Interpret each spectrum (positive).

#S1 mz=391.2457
[149.0235 100] <C8H5O3+>|[391.2456 52] <precursor>|[71.0858 18] <C5H11+>|[57.0704 13] <C4H9+>|[167.0341 10] <C8H7O4+>|[150.0270 9]|[331.2244 3]|[95.0855 3]
Interpretation: Ion formula probably C21H36NaO5+. Another ion of the same compound would help confirm this. Estimated probability 0.89. Observed at 348 s.

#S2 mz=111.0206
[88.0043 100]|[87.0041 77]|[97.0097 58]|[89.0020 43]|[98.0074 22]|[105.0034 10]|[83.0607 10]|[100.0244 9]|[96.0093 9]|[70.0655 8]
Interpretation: Not annotated. Observed at 339 s.

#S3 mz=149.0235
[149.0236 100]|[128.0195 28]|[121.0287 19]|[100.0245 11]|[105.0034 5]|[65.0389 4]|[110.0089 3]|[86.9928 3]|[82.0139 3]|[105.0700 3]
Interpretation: Composition C8H5O3+; not identified further. This scan alone may not settle the call. Observed at 347 s.

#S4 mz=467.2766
[313.2739 100] <C19H37O3+>|[155.0107 76] <C3H8O5P+>|[57.0704 23] <C4H9+>|[314.2777 22]|[98.9843 19] <H4O4P+>|[95.0856 18] <C7H11+>|[74.0967 15]|[71.0858 13] <C5H11+>|[109.1014 13] <C8H13+>|[229.0474 11] <C6H14O7P+>
Interpretation: Ion formula probably C22H44O8P+. Estimated probability 0.68. Observed at 344 s.

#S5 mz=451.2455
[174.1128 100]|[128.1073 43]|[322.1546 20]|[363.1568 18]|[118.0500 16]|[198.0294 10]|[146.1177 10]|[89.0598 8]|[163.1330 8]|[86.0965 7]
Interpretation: Ion formula probably C23H40KO6+. Another ion of the same compound would help confirm this. Much of the strong signal is not assigned to this ion. Observed at 333 s.

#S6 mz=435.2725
[347.1830 100] <C18H28NaO5+ loss of C5H12O>|[195.0633 41] <C8H12NaO4+>|[182.0554 41]|[348.1864 21]|[306.1803 21]|[307.1517 19] <C15H24NaO5+>|[125.0212 14] <C4H6NaO3+>|[122.0341 11]|[435.2729 10] <precursor>|[165.0524 9] <C7H10NaO3+>
Interpretation: Likely formula C23H40O6 ([M+Na]+, ion C23H40NaO6+). Estimated probability 0.73. Observed at 335 s.

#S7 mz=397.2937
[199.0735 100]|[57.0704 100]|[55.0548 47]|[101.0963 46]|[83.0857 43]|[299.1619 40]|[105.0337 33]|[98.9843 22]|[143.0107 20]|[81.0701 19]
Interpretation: By mass alone: 101.0963 C6H13O+, 83.0857 C6H11+, 81.0701 C6H9+, 57.0704 C4H9+, 55.0548 C4H7+. Observed at 334 s.

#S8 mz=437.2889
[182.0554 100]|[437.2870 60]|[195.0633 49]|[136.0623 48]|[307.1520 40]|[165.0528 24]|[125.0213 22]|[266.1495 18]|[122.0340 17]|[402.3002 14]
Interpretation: By mass alone: 136.0623 C5H6N5+. Possible markers: 136.0623 (protonated adenine). Observed at 351 s.

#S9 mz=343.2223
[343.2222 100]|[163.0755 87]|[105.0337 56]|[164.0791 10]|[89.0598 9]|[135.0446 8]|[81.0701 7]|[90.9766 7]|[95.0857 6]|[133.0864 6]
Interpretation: Formula candidates: C17H31N2O5+ (score 0.20, explains 78%). By mass alone: 133.0864 C6H13O3+, 95.0857 C7H11+, 89.0598 C4H9O2+, 81.0701 C6H9+. Observed at 341 s.

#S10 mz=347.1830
[347.1830 100] <precursor>|[245.1512 11] <C14H22NaO2+>|[287.1624 5] <C16H24NaO3+ loss of C2H4O2>|[90.9766 3]|[80.9480 3]|[269.1515 2] <C16H22NaO2+ loss of C2H6O3>|[246.1543 2]|[113.0601 2] <C6H9O2+>|[95.0856 1] <C7H11+>|[121.1016 1] <C9H13+>
Interpretation: Ion formula probably C18H28NaO5+. Estimated probability 0.83. Observed at 335 s.
Ranked candidates for C18H28O5 [M+Na]+: 0.14 Lactapiperanol D, COC1OCC2(O)C(OC(C)=O)C3CC(C)(C)CC3C3(C)CC132; 0.86 none of these

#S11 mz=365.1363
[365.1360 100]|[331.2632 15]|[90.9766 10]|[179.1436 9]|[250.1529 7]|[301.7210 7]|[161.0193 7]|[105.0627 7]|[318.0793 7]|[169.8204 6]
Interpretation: Ion formula probably C20H22NaO5+. This scan alone may not settle the call. Observed at 336 s.

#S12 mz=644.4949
[89.0598 100] <C4H9O2+>|[133.0862 79] <C6H13O3+>|[177.1126 12] <C8H17O4+>|[459.2808 7] <C20H43O11+>|[87.0440 6] <C4H7O2+>|[543.9896 5]|[338.1117 4]|[460.2832 4]|[528.2444 4]|[91.8878 4]
Interpretation: Likely formula C32H66O11 ([M+NH4]+, ion C32H70NO11+). Estimated probability 0.88. Observed at 352 s.
Ranked candidates for C32H66O11 [M+NH4]+: 0.37 CCCCCCCCCCCCOCCOCCOCCOCCOCCOCCOCCOCCOCCOCCO; 0.06 CC(C)CC(C)CC(CC(C)C)OCCOCCOCCOCCOCCOCCOCCOCCOCCOCCO; 0.04 CCCCCCCCCCC(C)OCCOCCOCCOCCOCCOCCOCCOCCOCCOCCO (in silico); 0.53 none of these

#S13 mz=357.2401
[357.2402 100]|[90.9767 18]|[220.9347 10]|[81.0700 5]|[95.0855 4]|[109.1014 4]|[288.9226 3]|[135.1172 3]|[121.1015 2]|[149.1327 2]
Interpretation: Ion formula probably C21H34NaO3+. May be an in-source fragment. Observed at 337 s.

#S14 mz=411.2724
[156.0395 100]|[169.0474 78] <C6H10NaO4+>|[97.0261 55] <C3H6NaO2+>|[96.0183 36]|[411.2717 30] <precursor>|[217.1953 27] <C16H25+>|[281.1365 26] <C13H22NaO5+>|[113.0210 22] <C3H6NaO3+>|[132.0660 21]|[240.1336 20]
Interpretation: Likely formula C21H40O6 ([M+Na]+, ion C21H40NaO6+). Another ion of the same compound would help confirm this. Estimated probability 0.81. Observed at 325 s.

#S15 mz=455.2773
[155.0106 100] <C3H8O5P+>|[98.9842 50] <H4O4P+>|[136.0622 32]|[229.0473 17] <C6H14O7P+>|[173.0214 16] <C3H10O6P+>|[69.0702 9] <C5H9+>|[97.1013 7] <C7H13+>|[83.0857 6] <C6H11+>|[57.0340 5] <C3H5O+>|[105.0701 5] <C8H9+>
Interpretation: Probably LPG O-15:1, C21H43O8P, as [M+H]+. Estimated probability 0.71. Observed at 330 s.

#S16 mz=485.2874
[313.2738 100] <C19H37O3+>|[314.2773 22]|[155.0105 17] <C3H8O5P+>|[95.0856 13] <C7H11+>|[71.0859 12] <C5H11+>|[57.0704 12] <C4H9+>|[208.0972 11]|[81.0701 11] <C6H9+>|[85.1013 8] <C6H13+>|[162.0916 8]
Interpretation: Tentatively the lipid LPG 16:0 (C22H45O9P, [M+H]+). Estimated probability 0.66. Observed at 344 s.

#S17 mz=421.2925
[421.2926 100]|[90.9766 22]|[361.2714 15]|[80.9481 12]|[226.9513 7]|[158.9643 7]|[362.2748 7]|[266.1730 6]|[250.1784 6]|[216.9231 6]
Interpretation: Ion formula probably C23H42NaO5+. This scan alone may not settle the call. Observed at 342 s.

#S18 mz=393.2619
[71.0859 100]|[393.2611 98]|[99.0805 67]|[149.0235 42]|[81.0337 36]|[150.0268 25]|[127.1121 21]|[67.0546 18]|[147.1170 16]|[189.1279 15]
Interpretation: By mass alone: 147.1170 C11H15+, 127.1121 C8H15O+, 99.0805 C6H11O+, 81.0337 C5H5O+, 71.0859 C5H11+, 67.0546 C5H7+. Observed at 326 s.

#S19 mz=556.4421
[89.0598 100] <C4H9O2+>|[133.0863 60] <C6H13O3+>|[371.2283 14] <C16H35O9+>|[177.1126 14] <C8H17O4+>|[87.0442 7] <C4H7O2+>|[90.0631 4]|[134.0896 3]
Interpretation: [M+NH4]+ of C28H58O9; probably Octaethylene glycol monododecyl ether, CCCCCCCCCCCCOCCOCCOCCOCCOCCOCCOCCOCCO or a near isomer. Class: Organooxygen compounds. Estimated probability 0.73. Observed at 354 s.
Ranked candidates for C28H58O9 [M+NH4]+: 0.73 Octaethylene glycol monododecyl ether, CCCCCCCCCCCCOCCOCCOCCOCCOCCOCCOCCOCCO; 0.27 none of these

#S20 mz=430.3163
[81.0337 100] <C5H5O+>|[81.0701 100] <C6H9+>|[95.0856 93] <C7H11+>|[67.0546 81] <C5H7+>|[93.0700 45] <C7H9+>|[301.2526 41] <C21H33O+>|[109.1014 40] <C8H13+>|[121.1014 39] <C9H13+>|[90.9767 39]|[79.0544 37] <C6H7+>
Interpretation: Likely formula C23H40O6 ([M+NH4]+, ion C23H44NO6+). Estimated probability 0.76. Observed at 332 s.

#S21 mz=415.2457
[415.2457 100] <precursor>|[313.2139 29] <C19H30NaO2+>|[81.0701 26] <C6H9+>|[95.0856 25] <C7H11+>|[301.2526 20] <C21H33O+>|[67.0546 18] <C5H7+>|[109.1014 13] <C8H13+>|[119.0858 12] <C9H11+>|[302.2560 11]|[81.0337 10] <C5H5O+>
Interpretation: Likely formula C23H36O5 ([M+Na]+, ion C23H36NaO5+). Estimated probability 0.75. Observed at 327 s.

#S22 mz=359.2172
[62.9821 100]|[229.0814 97] <C9H13N2O5+>|[163.0755 64] <C10H11O2+>|[341.2066 22] <C17H29N2O5+ loss of H2O>|[105.0336 19] <C7H5O+>|[95.0855 17] <C7H11+>|[81.0700 17] <C6H9+>|[230.0846 17]|[319.2246 15]|[217.0814 10] <C8H13N2O5+>
Interpretation: Ion formula probably C17H31N2O6+. This spectrum alone may not be enough to confirm it. Estimated probability 0.61. Observed at 350 s.

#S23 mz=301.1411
[301.1413 100] <precursor>|[81.0701 35] <C6H9+>|[95.0856 31] <C7H11+>|[81.0337 24] <C5H5O+>|[165.9781 22]|[109.1015 20] <C8H13+>|[67.0546 20] <C5H7+>|[121.1014 15] <C9H13+>|[107.0856 13] <C8H11+>|[119.0858 12] <C9H11+>
Interpretation: Likely formula C16H22O4 ([M+Na]+, ion C16H22NaO4+). Estimated probability 0.75. Observed at 346 s.

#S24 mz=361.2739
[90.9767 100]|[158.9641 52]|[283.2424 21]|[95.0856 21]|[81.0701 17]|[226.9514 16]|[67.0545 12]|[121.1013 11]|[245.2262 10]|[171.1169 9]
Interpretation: Composition C23H37O3+; not identified further. Much of the strong signal is not assigned to this ion. Observed at 333 s.

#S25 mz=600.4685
[89.0598 100] <C4H9O2+>|[133.0863 61] <C6H13O3+>|[177.1123 13] <C8H17O4+>|[415.2551 8] <C18H39O10+>|[91.8883 5]|[87.0443 4] <C4H7O2+>|[90.0631 4]
Interpretation: [M+NH4]+ of C30H62O10; probably Polidocanol, CCCCCCCCCCCCOCCOCCOCCOCCOCCOCCOCCOCCOCCO or a near isomer. Estimated probability 0.84. Observed at 353 s.
Ranked candidates for C30H62O10 [M+NH4]+: 0.84 Polidocanol, CCCCCCCCCCCCOCCOCCOCCOCCOCCOCCOCCOCCOCCO; 0.16 none of these

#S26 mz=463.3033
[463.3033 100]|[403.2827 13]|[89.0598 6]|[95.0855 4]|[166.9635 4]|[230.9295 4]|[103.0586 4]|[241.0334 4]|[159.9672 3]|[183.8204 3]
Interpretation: Ion formula probably C25H44NaO6+. Observed at 348 s.

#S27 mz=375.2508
[375.2509 100] <precursor>|[287.1618 84] <C16H24NaO3+ loss of C5H12O>|[90.9767 35]|[95.0856 31] <C7H11+>|[121.1013 24] <C9H13+>|[67.0546 23] <C5H7+>|[81.0700 22] <C6H9+>|[135.1171 22] <C10H15+>|[109.1013 22] <C8H13+>|[217.1951 20] <C16H25+>
Interpretation: Likely formula C21H36O4 ([M+Na]+, ion C21H36NaO4+). Another ion of the same compound would help confirm this. Estimated probability 0.81. Observed at 331 s.

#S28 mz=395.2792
[317.2476 100] <C21H33O2+ loss of C2H6O3>|[71.0858 68] <C5H11+>|[99.0805 50] <C6H11O+>|[81.0337 42] <C5H5O+>|[318.2511 26]|[81.0701 25] <C6H9+>|[67.0546 21] <C5H7+>|[93.0700 19] <C7H9+>|[95.0856 19] <C7H11+>|[203.1434 18] <C14H19O+>
Interpretation: Ion formula probably C23H39O5+. Another ion of the same compound would help confirm this. Estimated probability 0.74. Observed at 337 s.

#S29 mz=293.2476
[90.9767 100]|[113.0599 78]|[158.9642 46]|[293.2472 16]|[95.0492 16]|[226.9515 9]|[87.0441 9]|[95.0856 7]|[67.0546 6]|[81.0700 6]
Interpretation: Ion formula probably C19H33O2+. Much of the strong signal is not assigned to this ion. Observed at 353 s.

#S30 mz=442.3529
[142.9390 100]|[81.0701 87] <C6H9+>|[95.0856 58] <C7H11+>|[121.1014 49] <C9H13+>|[142.9484 47]|[109.1017 42] <C8H13+>|[107.0857 32] <C8H11+>|[67.0546 31] <C5H7+>|[93.0700 27] <C7H9+>|[133.1014 26] <C10H13+>
Interpretation: Ion formula probably C25H48NO5+. Estimated probability 0.59. Observed at 355 s.
